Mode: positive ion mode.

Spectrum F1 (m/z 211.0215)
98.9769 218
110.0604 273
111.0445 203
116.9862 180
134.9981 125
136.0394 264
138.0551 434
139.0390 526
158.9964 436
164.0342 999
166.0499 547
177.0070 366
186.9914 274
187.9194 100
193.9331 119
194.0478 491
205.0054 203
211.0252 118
Ion formula C7H8NaO6+; adduct and structure open. This ion alone may not settle the call. Some main peaks are unassigned, so the spectrum may be mixed. RT 45 s.

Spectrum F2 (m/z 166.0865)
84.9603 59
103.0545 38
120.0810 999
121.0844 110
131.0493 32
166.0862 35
[M+H]+ of C9H11NO2, probably Phenylalanine, NC(Cc1ccccc1)C(=O)O. RT 45 s.
Candidates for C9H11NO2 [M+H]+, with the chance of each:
  Phenylalanine, NC(Cc1ccccc1)C(=O)O (89%)
  none of these (11%)
Peak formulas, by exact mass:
  166.0862: precursor
  120.0810: C8H10N+ phenylalanine immonium

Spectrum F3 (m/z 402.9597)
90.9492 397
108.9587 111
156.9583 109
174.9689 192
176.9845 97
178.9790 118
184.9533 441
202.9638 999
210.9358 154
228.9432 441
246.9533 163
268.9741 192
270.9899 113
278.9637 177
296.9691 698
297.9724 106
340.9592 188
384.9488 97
Likely inorganic or metal-containing ion. RT 33 s.

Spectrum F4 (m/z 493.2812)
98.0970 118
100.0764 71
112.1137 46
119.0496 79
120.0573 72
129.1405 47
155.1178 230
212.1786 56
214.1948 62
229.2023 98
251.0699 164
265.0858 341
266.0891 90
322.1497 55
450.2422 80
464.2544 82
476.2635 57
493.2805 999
Tentatively O=C1C2c3cc(ccc3OC2c2ccc(O)cc2)C2CC(O)=NCCCN1CCCCNCCCN2 or a related isomer (C28H36N4O4, [M+H]+). Likely class: 2-arylbenzofuran flavonoids. RT 42 s.
Candidates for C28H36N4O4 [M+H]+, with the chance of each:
  O=C1C2c3cc(ccc3OC2c2ccc(O)cc2)C2CC(O)=NCCCN1CCCCNCCCN2 (35%)
  O=C1CC2NCCCNCCCCN(CCCN1)C(=O)C=Cc1ccc(O)c(c1)Oc1ccc2cc1 (12%)
  O=C1CC2NCCCNCCCCN(CCCN1)C(=O)C1c3c(cccc32)OC1c1ccc(O)cc1 (11%)
  O=C1CC2NCCCCNCCCN(CCCN1)C(=O)C1c3cc2ccc3OC1c1ccc(O)cc1 (6%)
  none of these (36%)
Peak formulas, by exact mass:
  493.2805: precursor
  464.2544: C27H34N3O4+
  265.0858: C17H13O3+
  251.0699: C16H11O3+
  229.2023: C11H25N4O+
  155.1178: C8H15N2O+
  120.0573: C8H8O+•
  119.0496: C8H7O+
  100.0764: C5H10NO+
  98.0970: C6H12N+

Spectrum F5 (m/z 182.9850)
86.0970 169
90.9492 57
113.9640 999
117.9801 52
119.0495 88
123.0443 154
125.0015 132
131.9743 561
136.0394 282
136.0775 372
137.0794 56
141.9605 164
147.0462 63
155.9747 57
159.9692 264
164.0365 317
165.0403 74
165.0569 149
Likely iron adduct ion: FeC5H7N2O2+. RT 36 s.

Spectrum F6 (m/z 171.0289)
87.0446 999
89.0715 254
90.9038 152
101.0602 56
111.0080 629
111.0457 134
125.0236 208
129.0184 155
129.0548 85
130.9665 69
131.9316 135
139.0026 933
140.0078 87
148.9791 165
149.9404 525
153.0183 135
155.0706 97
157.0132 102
Likely formula C7H6O5 ([M+H]+, ion C7H7O5+). RT 47 s.
Peak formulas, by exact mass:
  157.0132: C6H5O5+
  153.0183: C7H5O4+
  129.0184: C5H5O4+
  125.0236: C6H5O3+
  111.0080: C5H3O3+
  87.0446: C4H7O2+

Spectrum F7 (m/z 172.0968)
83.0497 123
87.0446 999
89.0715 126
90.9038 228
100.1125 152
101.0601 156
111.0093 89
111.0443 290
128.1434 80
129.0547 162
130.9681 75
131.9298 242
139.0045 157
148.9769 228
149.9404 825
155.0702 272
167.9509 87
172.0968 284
Ion formula C8H14NO3+; adduct and structure open. A better scan would help confirm this. RT 49 s.
Peak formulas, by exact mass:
  172.0968: precursor
  155.0702: C8H11O3+
  129.0547: C6H9O3+
  111.0443: C6H7O2+
  101.0601: C5H9O2+
  100.1125: C6H14N+
  87.0446: C4H7O2+
  83.0497: C5H7O+

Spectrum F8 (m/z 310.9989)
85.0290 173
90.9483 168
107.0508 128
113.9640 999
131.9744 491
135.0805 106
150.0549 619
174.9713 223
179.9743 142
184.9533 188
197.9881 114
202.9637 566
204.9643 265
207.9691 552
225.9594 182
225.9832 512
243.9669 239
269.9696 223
Likely inorganic or metal-containing ion. RT 35 s.

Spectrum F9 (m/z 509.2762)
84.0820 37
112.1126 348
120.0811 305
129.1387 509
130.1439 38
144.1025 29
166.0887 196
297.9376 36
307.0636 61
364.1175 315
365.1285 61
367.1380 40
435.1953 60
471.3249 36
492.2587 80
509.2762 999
Likely formula C28H36N4O5 ([M+H]+, ion C28H37N4O5+). A better scan would help confirm this. RT 44 s.
Peak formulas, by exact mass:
  509.2762: precursor
  144.1025: C7H14NO2+
  129.1387: C7H17N2+
  120.0811: C8H10N+
  112.1126: C7H14N+

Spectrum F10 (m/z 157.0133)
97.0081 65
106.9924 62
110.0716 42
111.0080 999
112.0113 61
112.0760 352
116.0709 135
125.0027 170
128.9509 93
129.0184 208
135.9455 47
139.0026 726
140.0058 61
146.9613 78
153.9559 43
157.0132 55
Ion formula C6H5O5+; adduct and structure open. A better scan would help confirm this. RT 45 s.
Candidates, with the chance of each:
  Citric acid, O=C(O)CC(O)(CC(=O)O)C(=O)O as [M+H-2H2O]+ (30%)
  2-(2,5-dioxofuran-3-yl)acetic acid, O=C(O)CC1=CC(=O)OC1=O as [M+H]+ (15%)
  2,6-dioxo-3H-pyran-5-carboxylic acid, O=C1CC=C(C(=O)O)C(=O)O1 as [M+H]+ (8%)
  O=C1C=C(C(=O)O)CC(=O)O1 as [M+H]+ (7%)
  2-(3-hydroxy-5-oxofuran-2-ylidene)acetic acid, O=C(O)C=C1OC(=O)C=C1O as [M+H]+ (3%)
  none of these (37%)
Peak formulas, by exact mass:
  157.0132: precursor
  129.0184: C5H5O4+
  111.0080: C5H3O3+

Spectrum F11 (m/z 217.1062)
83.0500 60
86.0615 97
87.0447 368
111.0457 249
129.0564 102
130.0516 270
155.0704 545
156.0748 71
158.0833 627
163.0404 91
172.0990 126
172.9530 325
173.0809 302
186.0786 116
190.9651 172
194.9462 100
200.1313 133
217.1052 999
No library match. No formula scored well. By mass alone: 155.0704 C8H11O3+, 87.0447 C4H7O2+, 83.0500 C5H7O+. RT 37 s.

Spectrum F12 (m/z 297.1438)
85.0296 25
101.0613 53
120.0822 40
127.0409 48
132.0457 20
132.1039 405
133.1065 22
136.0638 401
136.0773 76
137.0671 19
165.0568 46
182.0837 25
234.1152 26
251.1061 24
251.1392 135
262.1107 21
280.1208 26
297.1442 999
Likely formula C14H20N2O5 ([M+H]+, ion C14H21N2O5+). A better scan would help confirm this. RT 35 s.
Peak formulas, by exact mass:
  297.1442: precursor
  251.1392: C13H19N2O3+
  165.0568: C12H7N+•
  136.0638: C7H8N2O+•

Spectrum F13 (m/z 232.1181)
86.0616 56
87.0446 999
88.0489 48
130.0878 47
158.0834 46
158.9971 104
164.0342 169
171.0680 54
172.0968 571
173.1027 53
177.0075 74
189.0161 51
Best ion formula, uncertain: C10H18NO5+. A better scan would help confirm this. RT 49 s.
Candidates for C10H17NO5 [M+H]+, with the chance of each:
  2-[acetyl(2-acetyloxyethyl)amino]ethyl acetate, CC(=O)OCCN(CCOC(C)=O)C(C)=O (14%)
  none of these (86%)
Peak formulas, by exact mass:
  172.0968: C8H14NO3+
  87.0446: C4H7O2+

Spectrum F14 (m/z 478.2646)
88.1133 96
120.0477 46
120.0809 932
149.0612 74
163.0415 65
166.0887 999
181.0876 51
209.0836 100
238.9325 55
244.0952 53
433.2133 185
Best ion formula, uncertain: C22H40NO10+. This spectrum alone may not be enough to confirm it. Some main peaks are unassigned, so the spectrum may be mixed. RT 35 s.

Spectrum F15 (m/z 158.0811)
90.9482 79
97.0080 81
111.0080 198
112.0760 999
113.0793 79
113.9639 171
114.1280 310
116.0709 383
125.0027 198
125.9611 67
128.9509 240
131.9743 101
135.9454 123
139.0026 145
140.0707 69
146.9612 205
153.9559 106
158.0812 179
Tentatively N-acetylproline, CC(=O)N1CCCC1C(=O)O or a related isomer (C7H11NO3, [M+H]+). Some main peaks are unassigned, so the spectrum may be mixed. RT 36 s.

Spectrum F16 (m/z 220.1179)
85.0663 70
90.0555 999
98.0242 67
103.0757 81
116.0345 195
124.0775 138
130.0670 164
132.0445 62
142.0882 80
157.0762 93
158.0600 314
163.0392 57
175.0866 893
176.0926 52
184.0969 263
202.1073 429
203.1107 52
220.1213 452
Tentatively pantothenic acid, CC(C)(CO)C(O)C(=O)NCCC(=O)O or a related isomer (C9H17NO5, [M+H]+). A better scan would help confirm this. RT 40 s.
Candidates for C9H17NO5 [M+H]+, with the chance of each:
  pantothenic acid, CC(C)(CO)C(O)C(=O)NCCC(=O)O (23%)
  none of these (77%)
Peak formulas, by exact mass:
  202.1073: C9H16NO4+
  184.0969: C9H14NO3+
  132.0445: C8H6NO+
  116.0345: C4H6NO3+
  103.0757: C5H11O2+
  98.0242: C4H4NO2+
  90.0555: C3H8NO2+

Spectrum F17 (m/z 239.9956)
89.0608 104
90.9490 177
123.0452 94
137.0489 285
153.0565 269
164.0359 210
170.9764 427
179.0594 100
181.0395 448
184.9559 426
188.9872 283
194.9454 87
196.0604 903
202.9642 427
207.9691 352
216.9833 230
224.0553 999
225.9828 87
Likely inorganic or metal-containing ion. A better scan would help confirm this. RT 47 s.

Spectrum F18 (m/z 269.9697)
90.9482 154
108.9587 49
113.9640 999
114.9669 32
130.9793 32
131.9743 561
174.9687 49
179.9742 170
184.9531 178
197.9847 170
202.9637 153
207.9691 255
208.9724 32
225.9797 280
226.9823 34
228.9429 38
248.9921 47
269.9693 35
Likely inorganic or metal-containing ion. RT 33 s.

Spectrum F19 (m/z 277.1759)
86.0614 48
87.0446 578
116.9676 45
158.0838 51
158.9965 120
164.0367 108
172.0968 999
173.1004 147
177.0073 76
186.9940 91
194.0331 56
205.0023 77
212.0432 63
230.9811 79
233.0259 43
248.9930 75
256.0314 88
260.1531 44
Best ion formula, uncertain: C12H25N2O5+. A better scan would help confirm this. RT 40 s.
Peak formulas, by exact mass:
  172.0968: C8H14NO3+
  87.0446: C4H7O2+

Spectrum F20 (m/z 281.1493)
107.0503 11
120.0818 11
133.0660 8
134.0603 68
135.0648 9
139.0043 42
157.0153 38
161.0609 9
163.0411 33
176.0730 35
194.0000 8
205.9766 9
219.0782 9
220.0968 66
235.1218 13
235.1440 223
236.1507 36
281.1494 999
Best ion formula, uncertain: C14H21N2O4+. A better scan would help confirm this. RT 37 s.
Peak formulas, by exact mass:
  281.1494: precursor
  235.1440: C13H19N2O2+
  220.0968: C12H14NO3+
  134.0603: C8H8NO+
  120.0818: C8H10N+
  107.0503: C7H7O+

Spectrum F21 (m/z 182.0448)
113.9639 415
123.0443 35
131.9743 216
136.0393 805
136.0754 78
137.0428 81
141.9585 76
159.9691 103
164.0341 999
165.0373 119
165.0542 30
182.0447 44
[M+H]+ of C8H7NO4, probably DIBOA, O=C1C(O)Oc2ccccc2N1O. RT 52 s.
Candidates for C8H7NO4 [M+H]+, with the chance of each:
  DIBOA, O=C1C(O)Oc2ccccc2N1O (76%)
  O=C1Nc2ccc(O)cc2OC1O (4%)
  none of these (20%)
Peak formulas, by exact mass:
  182.0447: precursor
  164.0341: C8H6NO3+
  136.0393: C7H6NO2+

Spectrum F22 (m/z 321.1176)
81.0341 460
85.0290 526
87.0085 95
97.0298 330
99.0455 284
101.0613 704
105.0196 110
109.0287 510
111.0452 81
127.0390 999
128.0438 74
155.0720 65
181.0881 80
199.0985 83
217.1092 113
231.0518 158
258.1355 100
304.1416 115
Best ion formula, uncertain: C13H21O9+. This ion alone may not settle the call. RT 48 s.
Peak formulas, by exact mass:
  127.0390: C6H7O3+
  111.0452: C6H7O2+
  109.0287: C6H5O2+
  87.0085: C3H3O3+
  85.0290: C4H5O2+
  81.0341: C5H5O+

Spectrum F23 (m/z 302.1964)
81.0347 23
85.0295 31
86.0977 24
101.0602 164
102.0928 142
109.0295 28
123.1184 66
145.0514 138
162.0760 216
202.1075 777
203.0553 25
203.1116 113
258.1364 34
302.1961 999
Best ion formula, uncertain: C15H28NO5+. A better scan would help confirm this. RT 38 s.
Peak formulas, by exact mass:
  302.1961: precursor
  202.1075: C9H16NO4+
  162.0760: C6H12NO4+
  101.0602: C5H9O2+
  85.0295: C4H5O2+

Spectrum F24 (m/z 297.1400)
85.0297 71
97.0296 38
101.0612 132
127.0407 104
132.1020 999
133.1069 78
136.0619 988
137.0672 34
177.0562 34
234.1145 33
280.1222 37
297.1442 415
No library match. No formula scored well. By mass alone: 136.0619 C5H6N5+, 132.1020 C6H14NO2+. RT 41 s.

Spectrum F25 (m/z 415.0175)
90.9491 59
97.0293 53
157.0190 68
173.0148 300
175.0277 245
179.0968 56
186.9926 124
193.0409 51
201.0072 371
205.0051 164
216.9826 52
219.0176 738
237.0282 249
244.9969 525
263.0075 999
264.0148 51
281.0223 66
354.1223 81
Likely metal adduct ion. RT 44 s.

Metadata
Organism: Zea mays
Acquired on: Q-Exactive
Sample: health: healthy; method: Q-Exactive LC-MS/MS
Dataset: 3D-Maize I
Keywords: Maize, Metabolomics, LC-MS/MS
